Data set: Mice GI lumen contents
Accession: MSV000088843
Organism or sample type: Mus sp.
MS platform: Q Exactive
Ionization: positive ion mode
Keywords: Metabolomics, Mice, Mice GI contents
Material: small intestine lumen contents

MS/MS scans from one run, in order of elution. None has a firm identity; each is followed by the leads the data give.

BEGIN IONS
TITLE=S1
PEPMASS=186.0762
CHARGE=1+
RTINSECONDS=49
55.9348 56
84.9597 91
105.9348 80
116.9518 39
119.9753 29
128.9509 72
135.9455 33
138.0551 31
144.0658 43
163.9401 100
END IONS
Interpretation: The ion is C8H12NO4+. Another ion of the same compound would help confirm this. Much of the strong signal is not assigned to this ion.

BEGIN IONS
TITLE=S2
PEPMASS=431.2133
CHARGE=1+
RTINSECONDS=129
70.0654 17 C4H8N+
72.0809 21 C4H10N+
86.0964 100 C5H12N+
90.9765 13
116.0707 32 C5H10NO2+
129.1025 8 C6H13N2O+
130.0500 7 C5H8NO3+
157.0605 8 C6H9N2O3+
158.9637 8
203.0663 10 C7H11N2O5+
END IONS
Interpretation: C18H31N4O8+; most likely C18H30N4O8 as [M+H]+. No structure assigned.
Chance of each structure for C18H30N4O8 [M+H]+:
CC(C)CC(NC(=O)C(CC(=O)O)NC(=O)C(N)CO)C(=O)N1CCCC1C(=O)O (in silico): 7%
CCC(C)C(NC(=O)C(CC(=O)O)NC(=O)C(N)CO)C(=O)N1CCCC1C(=O)O (in silico): 5%
something else: 88%

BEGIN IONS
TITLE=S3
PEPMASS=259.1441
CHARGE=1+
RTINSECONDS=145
70.0653 8 C4H8N+ loss of C11H11NO2
85.0104 10
86.0965 15 C5H12N+ loss of C10H7NO2
102.0372 13
114.1013 7
132.1019 13 C6H14NO2+ loss of C9H5N
135.0804 11 C9H11O+ loss of C6H8N2O
173.1074 44 C11H13N2+ loss of C4H6O2
192.0443 9
259.1439 100 C15H19N2O2+ precursor
END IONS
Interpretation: C15H19N2O2+; most likely C15H18N2O2 as [M+H]+. No structure assigned.

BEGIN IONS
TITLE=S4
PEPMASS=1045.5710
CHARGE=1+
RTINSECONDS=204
126.0220 100 C2H8NO3S+
159.1167 16 C12H15+
197.1326 18 C15H17+
199.1484 16 C15H19+
224.0587 13 C7H14NO5S+
253.1950 24 C19H25+
307.2415 40
335.2364 20
478.2617 79 C26H40NO5S+
479.2644 18
END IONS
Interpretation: Best ion formula, uncertain: C52H89N2O15S2+. Another ion of the same compound would help confirm this.

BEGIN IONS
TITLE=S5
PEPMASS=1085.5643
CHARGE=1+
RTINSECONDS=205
91.8921 17
126.0222 11 C2H8NO3S+
148.0039 100
411.2502 6
500.2473 9
518.2552 8
536.2651 10
554.2753 13
643.1570 5
715.7297 5
END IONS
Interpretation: The ion is C52H90N2NaO16S2+. This scan alone may not settle the call.

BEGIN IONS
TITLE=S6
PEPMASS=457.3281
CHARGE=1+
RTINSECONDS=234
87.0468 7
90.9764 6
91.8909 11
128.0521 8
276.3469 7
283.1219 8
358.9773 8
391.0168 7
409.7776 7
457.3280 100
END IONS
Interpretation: The ion is C27H46NaO4+. Another ion of the same compound would help confirm this.

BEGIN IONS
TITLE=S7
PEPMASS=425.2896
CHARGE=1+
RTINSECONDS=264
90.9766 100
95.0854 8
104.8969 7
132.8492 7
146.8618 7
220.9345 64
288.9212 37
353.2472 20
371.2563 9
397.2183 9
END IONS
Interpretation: The ion is C24H41O6+. This scan alone may not settle the call. Much of the strong signal is not assigned to this ion.

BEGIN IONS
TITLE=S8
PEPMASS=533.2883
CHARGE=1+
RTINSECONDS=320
67.0545 54 C5H7+
79.0543 35 C6H7+
81.0699 57 C6H9+
91.0541 56 C7H7+
93.0699 56 C7H9+
95.0855 48 C7H11+
105.0699 44 C8H9+
119.0856 62 C9H11+
133.1013 42 C10H13+
361.2734 100 C23H37O3+ loss of C3H9O6P
END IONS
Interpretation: Tentatively the lipid LPG 20:4 (C26H45O9P, [M+H]+).

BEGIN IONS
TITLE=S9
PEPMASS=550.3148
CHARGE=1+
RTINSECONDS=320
67.0545 39 C5H7+
81.0699 28 C6H9+
91.0541 27 C7H7+
93.0698 26 C7H9+
95.0855 28 C7H11+
105.0700 22 C8H9+
119.0854 26 C9H11+
133.1012 23 C10H13+
203.1795 32 C15H23+
361.2737 100 C23H37O3+ loss of C3H12NO6P
END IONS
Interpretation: Best ion formula, uncertain: C26H49NO9P+. Another ion of the same compound would help confirm this.

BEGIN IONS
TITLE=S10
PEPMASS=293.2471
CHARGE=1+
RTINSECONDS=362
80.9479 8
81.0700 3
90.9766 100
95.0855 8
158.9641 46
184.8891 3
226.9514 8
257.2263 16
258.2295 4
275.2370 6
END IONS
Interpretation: Neutral losses: 2 H2O to 257.2263. Low-mass fragments fit 95.0855 C7H11+.

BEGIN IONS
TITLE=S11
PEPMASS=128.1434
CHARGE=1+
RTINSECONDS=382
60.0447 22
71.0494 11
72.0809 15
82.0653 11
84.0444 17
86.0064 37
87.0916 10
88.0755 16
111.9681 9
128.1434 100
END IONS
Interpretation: The ion is C8H18N+. This scan alone may not settle the call. Much of the strong signal is not assigned to this ion.
